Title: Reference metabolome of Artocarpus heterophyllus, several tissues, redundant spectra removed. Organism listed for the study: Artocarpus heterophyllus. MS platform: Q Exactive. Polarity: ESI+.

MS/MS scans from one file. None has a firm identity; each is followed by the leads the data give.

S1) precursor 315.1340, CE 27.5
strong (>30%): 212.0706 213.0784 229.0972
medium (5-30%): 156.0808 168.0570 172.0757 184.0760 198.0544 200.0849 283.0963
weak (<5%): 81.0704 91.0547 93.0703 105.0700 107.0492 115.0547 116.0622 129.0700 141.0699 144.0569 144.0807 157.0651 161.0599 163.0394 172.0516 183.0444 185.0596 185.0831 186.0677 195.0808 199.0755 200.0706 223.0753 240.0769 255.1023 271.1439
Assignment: Ion C17H19N2O4+, likely [M+H]+ of C17H18N2O4; structure open. Estimated probability 0.78.
Fragment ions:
  m/z 156.0808 C11H10N+
  m/z 161.0599 C10H9O2+
  m/z 172.0757 C11H10NO+
  m/z 184.0760 C12H10NO+
  m/z 185.0596 C12H9O2+
  m/z 212.0706 C13H10NO2+
  m/z 213.0784 C13H11NO2+•
  m/z 229.0972 C13H13N2O2+ (loss of C4H6O2)

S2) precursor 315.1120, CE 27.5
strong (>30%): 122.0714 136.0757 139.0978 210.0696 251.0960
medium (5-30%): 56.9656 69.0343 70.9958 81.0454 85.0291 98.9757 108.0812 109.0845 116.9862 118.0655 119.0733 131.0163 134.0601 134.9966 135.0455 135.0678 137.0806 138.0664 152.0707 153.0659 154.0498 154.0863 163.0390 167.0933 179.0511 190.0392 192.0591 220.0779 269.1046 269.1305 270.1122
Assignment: Precursor loses CH2O2 + H2O to 251.0960. Ranked ion formulas (unconfirmed): C12H19N4O4S+ (84% of fragment height). If right, neutral C12H18N4O4S, [M+H]+. Assuming C12H19N4O4S+: fragments: 251.0960 C11H15N4OS+, 210.0696 C9H12N3OS+, 192.0591 C9H10N3S+, 167.0933 C7H11N4O+, 163.0390 C9H7O3+, 154.0863 C8H12NO2+, 154.0498 C7H8NO3+, 153.0659 C7H9N2O2+, 152.0707 C8H10NO2+, 139.0978 C6H11N4+, 138.0664 C6H8N3O+, 136.0757 C8H10NO+, 134.0601 C8H8NO+, 131.0163 C5H7O2S+, 122.0714 C6H8N3+, 118.0655 C8H8N+, 108.0812 C7H10N+, 98.9757 H3O4S+, 85.0291 C4H5O2+, 81.0454 C4H5N2+, 70.9958 C3H3S+, 69.0343 C4H5O+. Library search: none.

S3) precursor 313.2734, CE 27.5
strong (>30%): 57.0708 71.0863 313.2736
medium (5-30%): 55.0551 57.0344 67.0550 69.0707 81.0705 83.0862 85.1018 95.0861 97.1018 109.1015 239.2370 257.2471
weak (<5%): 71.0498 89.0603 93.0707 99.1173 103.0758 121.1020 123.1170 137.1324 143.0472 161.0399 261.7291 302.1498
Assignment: Likely the lipid MG 16:0 (C19H38O4, [M+H-H2O]+). Estimated probability 0.84.
Fragment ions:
  m/z 55.0551 C4H7+
  m/z 57.0344 C3H5O+
  m/z 57.0708 C4H9+
  m/z 67.0550 C5H7+
  m/z 69.0707 C5H9+
  m/z 71.0863 C5H11+
  m/z 81.0705 C6H9+
  m/z 83.0862 C6H11+
  m/z 85.1018 C6H13+
  m/z 95.0861 C7H11+
  m/z 97.1018 C7H13+
  m/z 103.0758 C5H11O2+
  m/z 109.1015 C8H13+
  m/z 123.1170 C9H15+
  m/z 137.1324 C10H17+
  m/z 239.2370 C16H31O+ (loss of C3H6O2)
  m/z 257.2471 C16H33O2+ (loss of C3H4O)
  m/z 313.2736 C19H37O3+ precursor

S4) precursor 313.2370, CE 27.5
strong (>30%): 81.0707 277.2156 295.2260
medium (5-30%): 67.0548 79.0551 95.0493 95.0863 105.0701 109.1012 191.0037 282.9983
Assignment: Ion C18H33O4+, likely [M+H]+ of C18H32O4; structure open. Estimated probability 0.83.
Fragment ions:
  m/z 67.0548 C5H7+
  m/z 79.0551 C6H7+
  m/z 81.0707 C6H9+
  m/z 95.0493 C6H7O+
  m/z 95.0863 C7H11+
  m/z 105.0701 C8H9+
  m/z 109.1012 C8H13+

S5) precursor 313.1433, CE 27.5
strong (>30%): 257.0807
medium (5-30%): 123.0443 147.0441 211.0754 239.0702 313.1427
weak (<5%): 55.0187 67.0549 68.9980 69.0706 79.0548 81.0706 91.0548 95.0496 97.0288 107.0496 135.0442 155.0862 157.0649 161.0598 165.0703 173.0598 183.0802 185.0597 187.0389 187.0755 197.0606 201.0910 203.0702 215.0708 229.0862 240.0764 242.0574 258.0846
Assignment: Tentatively CC(C)=CCc1c(O)cc(C=Cc2ccc(O)c(O)c2)cc1O or a related isomer (C19H20O4, [M+H]+). Estimated probability 0.52.
Ranked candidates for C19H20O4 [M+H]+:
  CC(C)=CCc1c(O)cc(C=Cc2ccc(O)c(O)c2)cc1O: 0.41
  4'-Prenyloxyresveratrol, CC(C)=CCc1c(O)cc(C=Cc2ccc(O)cc2O)cc1O: 0.05
  CC(C)=CCc1c(O)cc(O)cc1C=Cc1ccc(O)c(O)c1: 0.04
  none of these: 0.50
Fragment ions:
  m/z 123.0443 C7H7O2+
  m/z 135.0442 C8H7O2+
  m/z 147.0441 C9H7O2+
  m/z 173.0598 C11H9O2+
  m/z 211.0754 C14H11O2+
  m/z 239.0702 C15H11O3+ (loss of C4H10O)
  m/z 257.0807 C15H13O4+ (loss of C4H8)
  m/z 313.1427 C19H21O4+ precursor

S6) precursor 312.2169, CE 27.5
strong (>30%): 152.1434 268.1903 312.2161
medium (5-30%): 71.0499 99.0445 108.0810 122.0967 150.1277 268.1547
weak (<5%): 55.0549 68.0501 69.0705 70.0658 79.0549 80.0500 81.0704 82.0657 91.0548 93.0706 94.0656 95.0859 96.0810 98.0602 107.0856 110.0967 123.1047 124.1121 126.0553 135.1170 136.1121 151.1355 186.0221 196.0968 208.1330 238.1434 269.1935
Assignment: Tentative composition C17H30NO4+. Estimated probability 0.78.
Fragment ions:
  m/z 71.0499 C4H7O+
  m/z 99.0445 C5H7O2+
  m/z 108.0810 C7H10N+
  m/z 122.0967 C8H12N+
  m/z 150.1277 C10H16N+
  m/z 152.1434 C10H18N+
  m/z 268.1547 C14H22NO4+ (loss of C3H8)
  m/z 268.1903 C15H26NO3+ (loss of C2H4O)
  m/z 312.2161 C17H30NO4+ precursor

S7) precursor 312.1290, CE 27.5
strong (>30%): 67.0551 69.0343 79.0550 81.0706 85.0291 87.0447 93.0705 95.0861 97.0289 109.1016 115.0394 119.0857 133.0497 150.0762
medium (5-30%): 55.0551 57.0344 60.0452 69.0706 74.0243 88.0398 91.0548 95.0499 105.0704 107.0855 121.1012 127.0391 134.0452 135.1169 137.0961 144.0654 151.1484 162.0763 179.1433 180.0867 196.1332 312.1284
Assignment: Precursor loses C5H8O4 to 180.0867, C6H10O5 to 150.0762. By mass alone: 162.0763 C6H12NO4+, 150.0762 C5H12NO4+, 144.0654 C6H10NO3+, 133.0497 C5H9O4+, 115.0394 C5H7O3+, 109.1016 C8H13+, 107.0855 C8H11+, 105.0704 C8H9+, 97.0289 C5H5O2+, 95.0861 C7H11+, 93.0705 C7H9+, 91.0548 C7H7+, 88.0398 C3H6NO2+, 87.0447 C4H7O2+, 85.0291 C4H5O2+, 74.0243 C2H4NO2+. Formula: undetermined. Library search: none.

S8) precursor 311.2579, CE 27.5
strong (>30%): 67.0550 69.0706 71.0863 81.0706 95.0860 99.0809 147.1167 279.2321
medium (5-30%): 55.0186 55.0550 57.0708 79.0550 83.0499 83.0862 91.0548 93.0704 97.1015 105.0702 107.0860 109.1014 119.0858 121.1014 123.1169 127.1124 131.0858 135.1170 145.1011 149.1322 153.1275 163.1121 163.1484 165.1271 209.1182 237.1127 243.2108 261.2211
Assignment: A weak lead: FA 18:2;O methyl ester, C19H34O3, [M+H]+. Estimated probability 0.65.
Fragment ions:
  m/z 55.0186 C3H3O+
  m/z 55.0550 C4H7+
  m/z 57.0708 C4H9+
  m/z 67.0550 C5H7+
  m/z 69.0706 C5H9+
  m/z 71.0863 C5H11+
  m/z 79.0550 C6H7+
  m/z 81.0706 C6H9+
  m/z 83.0499 C5H7O+
  m/z 83.0862 C6H11+
  m/z 91.0548 C7H7+
  m/z 93.0704 C7H9+
  m/z 95.0860 C7H11+
  m/z 97.1015 C7H13+
  m/z 99.0809 C6H11O+
  m/z 105.0702 C8H9+
  m/z 107.0860 C8H11+
  m/z 109.1014 C8H13+
  m/z 119.0858 C9H11+
  m/z 121.1014 C9H13+
  m/z 123.1169 C9H15+
  m/z 127.1124 C8H15O+
  m/z 131.0858 C10H11+
  m/z 135.1170 C10H15+
  m/z 145.1011 C11H13+
  m/z 147.1167 C11H15+
  m/z 149.1322 C11H17+
  m/z 153.1275 C10H17O+
  m/z 163.1121 C11H15O+
  m/z 163.1484 C12H19+
  m/z 165.1271 C11H17O+
  m/z 243.2108 C18H27+ (loss of CH8O3)
  m/z 261.2211 C18H29O+ (loss of CH6O2)
  m/z 279.2321 C18H31O2+ (loss of CH4O)

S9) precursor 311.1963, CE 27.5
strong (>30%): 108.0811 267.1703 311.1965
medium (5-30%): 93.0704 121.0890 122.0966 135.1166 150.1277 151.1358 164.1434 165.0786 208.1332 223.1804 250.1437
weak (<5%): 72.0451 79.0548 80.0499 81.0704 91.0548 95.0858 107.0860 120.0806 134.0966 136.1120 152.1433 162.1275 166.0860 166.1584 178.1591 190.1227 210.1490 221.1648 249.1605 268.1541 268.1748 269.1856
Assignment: Tentative composition C16H27N2O4+. Estimated probability 0.81.
Fragment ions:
  m/z 93.0704 C7H9+
  m/z 108.0811 C7H10N+
  m/z 122.0966 C8H12N+
  m/z 135.1166 C10H15+
  m/z 136.1120 C9H14N+
  m/z 150.1277 C10H16N+
  m/z 152.1433 C10H18N+
  m/z 164.1434 C11H18N+
  m/z 165.0786 C9H11NO2+•
  m/z 208.1332 C12H18NO2+
  m/z 221.1648 C13H21N2O+ (loss of C3H6O3)
  m/z 223.1804 C13H23N2O+ (loss of C3H4O3)
  m/z 250.1437 C14H20NO3+ (loss of C2H7NO)
  m/z 267.1703 C14H23N2O3+ (loss of C2H4O)
  m/z 268.1541 C14H22NO4+ (loss of C2H5N)
  m/z 311.1965 C16H27N2O4+ precursor

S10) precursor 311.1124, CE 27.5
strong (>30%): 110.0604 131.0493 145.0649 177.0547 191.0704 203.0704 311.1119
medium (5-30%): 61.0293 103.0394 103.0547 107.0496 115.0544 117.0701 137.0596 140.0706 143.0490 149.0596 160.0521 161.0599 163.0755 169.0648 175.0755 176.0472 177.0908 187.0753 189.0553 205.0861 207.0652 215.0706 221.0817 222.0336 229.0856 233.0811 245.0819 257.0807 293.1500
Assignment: The ion is C15H19O7+. Estimated probability 1.00.
Ranked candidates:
  COc1cc(C=CC(=O)C(O)C(O)C(O)C(O)CO)ccc1O as [M+H-H2O]+ (in silico): 0.11
  COc1cc(C=CC(=O)C2OC(CO)C(O)C2O)ccc1O as [M+H]+: 0.04
  O=C(CC=Cc1ccc(O)c(O)c1)C(O)C(O)C(O)C(O)CO as [M+H-H2O]+: 0.04
  none of these: 0.81
Fragment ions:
  m/z 61.0293 C2H5O2+
  m/z 103.0394 C4H7O3+
  m/z 103.0547 C8H7+
  m/z 107.0496 C7H7O+
  m/z 115.0544 C9H7+
  m/z 117.0701 C9H9+
  m/z 131.0493 C9H7O+
  m/z 137.0596 C8H9O2+
  m/z 143.0490 C10H7O+
  m/z 145.0649 C10H9O+
  m/z 149.0596 C9H9O2+
  m/z 161.0599 C10H9O2+
  m/z 163.0755 C10H11O2+
  m/z 169.0648 C12H9O+
  m/z 175.0755 C11H11O2+
  m/z 177.0547 C10H9O3+
  m/z 177.0908 C11H13O2+
  m/z 187.0753 C12H11O2+
  m/z 189.0553 C11H9O3+
  m/z 191.0704 C11H11O3+
  m/z 203.0704 C12H11O3+
  m/z 205.0861 C12H13O3+
  m/z 207.0652 C11H11O4+
  m/z 215.0706 C13H11O3+ (loss of C2H8O4)
  m/z 221.0817 C12H13O4+ (loss of C3H6O3)
  m/z 229.0856 C14H13O3+ (loss of CH6O4)
  m/z 233.0811 C13H13O4+ (loss of C2H6O3)
  m/z 245.0819 C14H13O4+ (loss of CH6O3)
  m/z 257.0807 C15H13O4+ (loss of 3 H2O)
  m/z 311.1119 C15H19O7+ precursor

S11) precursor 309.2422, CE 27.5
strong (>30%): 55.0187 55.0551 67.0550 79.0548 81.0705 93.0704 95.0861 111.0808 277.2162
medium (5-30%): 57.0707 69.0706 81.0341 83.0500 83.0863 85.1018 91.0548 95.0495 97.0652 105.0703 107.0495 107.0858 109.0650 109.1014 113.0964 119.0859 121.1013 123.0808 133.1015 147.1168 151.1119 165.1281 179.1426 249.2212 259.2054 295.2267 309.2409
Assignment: Ion C19H33O3+, likely [M+H]+ of C19H32O3; structure open. Class: Fatty Acyls. Estimated probability 0.94.
Ranked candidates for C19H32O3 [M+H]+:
  CCCCCCC1C=CC(=O)C1CCCCCCC(=O)OC: 0.10
  none of these: 0.90
Fragment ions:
  m/z 55.0187 C3H3O+
  m/z 55.0551 C4H7+
  m/z 57.0707 C4H9+
  m/z 67.0550 C5H7+
  m/z 69.0706 C5H9+
  m/z 79.0548 C6H7+
  m/z 81.0341 C5H5O+
  m/z 81.0705 C6H9+
  m/z 83.0500 C5H7O+
  m/z 83.0863 C6H11+
  m/z 85.1018 C6H13+
  m/z 91.0548 C7H7+
  m/z 93.0704 C7H9+
  m/z 95.0495 C6H7O+
  m/z 95.0861 C7H11+
  m/z 97.0652 C6H9O+
  m/z 105.0703 C8H9+
  m/z 107.0495 C7H7O+
  m/z 107.0858 C8H11+
  m/z 109.0650 C7H9O+
  m/z 109.1014 C8H13+
  m/z 111.0808 C7H11O+
  m/z 113.0964 C7H13O+
  m/z 119.0859 C9H11+
  m/z 121.1013 C9H13+
  m/z 123.0808 C8H11O+
  m/z 133.1015 C10H13+
  m/z 147.1168 C11H15+
  m/z 151.1119 C10H15O+
  m/z 165.1281 C11H17O+
  m/z 179.1426 C12H19O+
  m/z 249.2212 C17H29O+ (loss of C2H4O2)
  m/z 259.2054 C18H27O+ (loss of CH6O2)
  m/z 277.2162 C18H29O2+ (loss of CH4O)
  m/z 295.2267 C18H31O3+ (loss of CH2)
  m/z 309.2409 C19H33O3+ precursor

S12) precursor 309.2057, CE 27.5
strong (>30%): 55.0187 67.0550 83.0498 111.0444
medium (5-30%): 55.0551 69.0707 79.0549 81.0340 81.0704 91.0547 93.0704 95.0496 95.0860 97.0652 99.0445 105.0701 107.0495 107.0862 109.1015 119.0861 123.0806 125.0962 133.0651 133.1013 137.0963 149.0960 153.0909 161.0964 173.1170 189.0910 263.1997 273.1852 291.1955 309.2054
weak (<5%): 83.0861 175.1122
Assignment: A weak lead: FA 18:4;O2, C18H28O4, [M+H]+. Estimated probability 0.55.
Fragment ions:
  m/z 55.0187 C3H3O+
  m/z 55.0551 C4H7+
  m/z 67.0550 C5H7+
  m/z 69.0707 C5H9+
  m/z 79.0549 C6H7+
  m/z 81.0340 C5H5O+
  m/z 81.0704 C6H9+
  m/z 83.0498 C5H7O+
  m/z 83.0861 C6H11+
  m/z 91.0547 C7H7+
  m/z 93.0704 C7H9+
  m/z 95.0496 C6H7O+
  m/z 95.0860 C7H11+
  m/z 97.0652 C6H9O+
  m/z 99.0445 C5H7O2+
  m/z 105.0701 C8H9+
  m/z 107.0495 C7H7O+
  m/z 107.0862 C8H11+
  m/z 109.1015 C8H13+
  m/z 111.0444 C6H7O2+
  m/z 119.0861 C9H11+
  m/z 123.0806 C8H11O+
  m/z 125.0962 C8H13O+
  m/z 133.0651 C9H9O+
  m/z 133.1013 C10H13+
  m/z 137.0963 C9H13O+
  m/z 149.0960 C10H13O+
  m/z 153.0909 C9H13O2+
  m/z 161.0964 C11H13O+
  m/z 173.1170 C9H17O3+
  m/z 175.1122 C12H15O+
  m/z 273.1852 C18H25O2+ (loss of 2 H2O)
  m/z 291.1955 C18H27O3+ (loss of H2O)
  m/z 309.2054 C18H29O4+ precursor

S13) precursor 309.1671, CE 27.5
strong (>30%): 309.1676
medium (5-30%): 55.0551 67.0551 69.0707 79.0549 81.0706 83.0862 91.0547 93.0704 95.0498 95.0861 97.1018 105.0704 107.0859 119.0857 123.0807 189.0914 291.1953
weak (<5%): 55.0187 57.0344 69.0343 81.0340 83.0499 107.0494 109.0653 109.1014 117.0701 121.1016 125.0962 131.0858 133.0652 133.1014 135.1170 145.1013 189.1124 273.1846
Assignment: Tentative composition C15H26NaO5+. Estimated probability 0.59.
Fragment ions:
  m/z 55.0187 C3H3O+
  m/z 55.0551 C4H7+
  m/z 57.0344 C3H5O+
  m/z 67.0551 C5H7+
  m/z 69.0343 C4H5O+
  m/z 69.0707 C5H9+
  m/z 79.0549 C6H7+
  m/z 81.0340 C5H5O+
  m/z 81.0706 C6H9+
  m/z 83.0499 C5H7O+
  m/z 83.0862 C6H11+
  m/z 91.0547 C7H7+
  m/z 93.0704 C7H9+
  m/z 95.0498 C6H7O+
  m/z 95.0861 C7H11+
  m/z 97.1018 C7H13+
  m/z 105.0704 C8H9+
  m/z 107.0494 C7H7O+
  m/z 107.0859 C8H11+
  m/z 109.0653 C7H9O+
  m/z 109.1014 C8H13+
  m/z 117.0701 C9H9+
  m/z 119.0857 C9H11+
  m/z 121.1016 C9H13+
  m/z 123.0807 C8H11O+
  m/z 125.0962 C8H13O+
  m/z 131.0858 C10H11+
  m/z 133.0652 C9H9O+
  m/z 133.1014 C10H13+
  m/z 135.1170 C10H15+
  m/z 145.1013 C11H13+
  m/z 189.0914 C12H13O2+
  m/z 189.1124 C9H17O4+
  m/z 309.1676 C15H26NaO5+ precursor

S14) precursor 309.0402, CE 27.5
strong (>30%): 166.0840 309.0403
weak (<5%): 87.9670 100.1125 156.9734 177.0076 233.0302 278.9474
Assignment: Tentative composition C15H11ClN2NaO2+. Much of the strong signal is not assigned to this ion.

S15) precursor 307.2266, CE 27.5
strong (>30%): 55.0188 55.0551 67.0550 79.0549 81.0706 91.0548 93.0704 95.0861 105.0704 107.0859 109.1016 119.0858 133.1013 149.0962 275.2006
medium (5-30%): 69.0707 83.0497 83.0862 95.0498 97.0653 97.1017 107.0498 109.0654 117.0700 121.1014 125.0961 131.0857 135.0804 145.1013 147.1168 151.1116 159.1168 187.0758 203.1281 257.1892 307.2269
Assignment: A weak lead: FA 18:4;O methyl ester, C19H30O3, [M+H]+. Estimated probability 0.50.
Fragment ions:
  m/z 55.0188 C3H3O+
  m/z 55.0551 C4H7+
  m/z 67.0550 C5H7+
  m/z 69.0707 C5H9+
  m/z 79.0549 C6H7+
  m/z 81.0706 C6H9+
  m/z 83.0497 C5H7O+
  m/z 83.0862 C6H11+
  m/z 91.0548 C7H7+
  m/z 93.0704 C7H9+
  m/z 95.0498 C6H7O+
  m/z 95.0861 C7H11+
  m/z 97.0653 C6H9O+
  m/z 97.1017 C7H13+
  m/z 105.0704 C8H9+
  m/z 107.0498 C7H7O+
  m/z 107.0859 C8H11+
  m/z 109.0654 C7H9O+
  m/z 109.1016 C8H13+
  m/z 117.0700 C9H9+
  m/z 119.0858 C9H11+
  m/z 121.1014 C9H13+
  m/z 125.0961 C8H13O+
  m/z 131.0857 C10H11+
  m/z 133.1013 C10H13+
  m/z 135.0804 C9H11O+
  m/z 145.1013 C11H13+
  m/z 147.1168 C11H15+
  m/z 149.0962 C10H13O+
  m/z 151.1116 C10H15O+
  m/z 159.1168 C12H15+
  m/z 275.2006 C18H27O2+ (loss of CH4O)
  m/z 307.2269 C19H31O3+ precursor

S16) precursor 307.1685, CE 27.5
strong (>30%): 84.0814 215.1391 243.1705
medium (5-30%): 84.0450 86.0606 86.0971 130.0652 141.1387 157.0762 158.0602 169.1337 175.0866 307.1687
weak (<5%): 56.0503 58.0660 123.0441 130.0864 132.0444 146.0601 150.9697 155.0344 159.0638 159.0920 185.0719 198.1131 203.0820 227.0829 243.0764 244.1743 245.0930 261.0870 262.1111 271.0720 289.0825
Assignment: Ranked ion formulas (unconfirmed): C13H27N2O4S+ (87% of fragment height). If right, neutral C13H26N2O4S, [M+H]+. Assuming C13H27N2O4S+: fragments: 243.1705 C12H23N2O3+, 215.1391 C10H19N2O3+, 175.0866 C10H11N2O+, 169.1337 C9H17N2O+, 158.0602 C10H8NO+, 157.0762 C10H9N2+, 141.1387 C8H17N2+, 132.0444 C8H6NO+, 130.0652 C9H8N+, 86.0971 C5H12N+, 86.0606 C4H8NO+, 84.0814 C5H10N+, 84.0450 C4H6NO+. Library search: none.
